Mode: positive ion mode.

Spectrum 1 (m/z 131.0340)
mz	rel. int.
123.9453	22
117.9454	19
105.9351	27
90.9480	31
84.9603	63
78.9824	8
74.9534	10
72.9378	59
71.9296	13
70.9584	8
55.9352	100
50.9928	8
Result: Reads as inorganic or metal-containing ion. The spectrum may be mixed. It comes off at 169 s. CE 40.

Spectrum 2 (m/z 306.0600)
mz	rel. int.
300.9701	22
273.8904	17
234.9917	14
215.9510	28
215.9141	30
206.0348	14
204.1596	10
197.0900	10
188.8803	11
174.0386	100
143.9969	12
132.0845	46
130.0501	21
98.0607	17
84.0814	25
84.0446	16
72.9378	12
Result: Tentative composition C10H13KN5O4+. This ion alone may not settle the call. The spectrum may be mixed. It comes off at 172 s. CE 40.

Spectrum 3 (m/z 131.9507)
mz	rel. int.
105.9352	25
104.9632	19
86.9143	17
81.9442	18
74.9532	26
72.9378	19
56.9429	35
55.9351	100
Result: Reads as inorganic or metal-containing ion. The spectrum may be mixed. It comes off at 177 s. CE 40.

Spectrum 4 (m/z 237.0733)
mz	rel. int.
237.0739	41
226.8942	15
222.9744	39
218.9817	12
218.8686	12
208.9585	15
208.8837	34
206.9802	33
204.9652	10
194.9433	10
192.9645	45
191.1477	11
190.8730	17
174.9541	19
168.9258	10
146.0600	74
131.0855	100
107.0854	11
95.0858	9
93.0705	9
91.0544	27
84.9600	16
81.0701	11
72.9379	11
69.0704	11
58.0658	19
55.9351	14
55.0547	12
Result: Fragments with one fitting formula: 107.0854 C8H11+, 91.0544 C7H7+, 81.0701 C6H9+, 69.0704 C5H9+, 55.0547 C4H7+. Possible markers: 91.0544 (benzyl or tropylium). No confident formula. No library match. The spectrum may be mixed. It comes off at 179 s. CE 40.

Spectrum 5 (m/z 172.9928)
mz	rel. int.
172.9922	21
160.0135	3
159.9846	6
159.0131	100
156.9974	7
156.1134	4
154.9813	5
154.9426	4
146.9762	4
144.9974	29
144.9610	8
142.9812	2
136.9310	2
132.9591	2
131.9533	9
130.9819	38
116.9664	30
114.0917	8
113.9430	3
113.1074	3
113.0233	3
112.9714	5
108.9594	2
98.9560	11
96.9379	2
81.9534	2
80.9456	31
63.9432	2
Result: Reads as inorganic or metal-containing ion. The spectrum may be mixed. It comes off at 180 s. CE 40.

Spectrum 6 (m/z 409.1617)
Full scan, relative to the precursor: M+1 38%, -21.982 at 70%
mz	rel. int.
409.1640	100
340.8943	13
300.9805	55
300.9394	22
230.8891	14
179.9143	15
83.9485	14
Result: Tentative composition C22H26NaO6+. This ion alone may not settle the call. Much of the strong signal is not assigned to this ion. It comes off at 180 s. CE 40.

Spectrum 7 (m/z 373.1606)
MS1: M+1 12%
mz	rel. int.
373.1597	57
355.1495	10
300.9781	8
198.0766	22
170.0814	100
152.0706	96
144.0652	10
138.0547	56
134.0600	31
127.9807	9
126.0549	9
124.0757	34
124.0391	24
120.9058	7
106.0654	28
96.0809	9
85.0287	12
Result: Mass differences fit C8H13NO5 to 170.0814. Ion C16H25N2O8+, likely [M+H]+ of C16H24N2O8; structure open. It comes off at 182 s. CE 40.
Chance of each structure for C16H24N2O8 [M+H]+: CC(=O)NC1C(OCc2cnc(C)c(O)c2CO)OC(CO)C(O)C1O (0.48); CC(=O)NC1C(OCc2c(CO)cnc(C)c2O)OC(CO)C(O)C1O (0.11); other (0.41)

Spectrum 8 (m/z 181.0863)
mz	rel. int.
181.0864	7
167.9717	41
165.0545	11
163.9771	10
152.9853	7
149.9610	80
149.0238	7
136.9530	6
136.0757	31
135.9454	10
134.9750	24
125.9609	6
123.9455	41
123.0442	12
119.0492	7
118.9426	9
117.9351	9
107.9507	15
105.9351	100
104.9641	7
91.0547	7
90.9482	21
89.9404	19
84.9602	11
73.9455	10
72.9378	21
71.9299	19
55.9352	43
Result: Fragments with one fitting formula: 123.0442 C7H7O2+, 91.0547 C7H7+. No confident formula. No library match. The spectrum may be mixed. It comes off at 183 s. CE 40.

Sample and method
Organism or sample type: Triticum aestivum
Mass spectrometer: Thermo Q Exactive HF-X Orbitrap
This injection: material: grain; strain: Zhoumai 22; method: positive polarity, C18; extract: 80% methanol; sample source: wheat grains; cultivar: ZM22
Title: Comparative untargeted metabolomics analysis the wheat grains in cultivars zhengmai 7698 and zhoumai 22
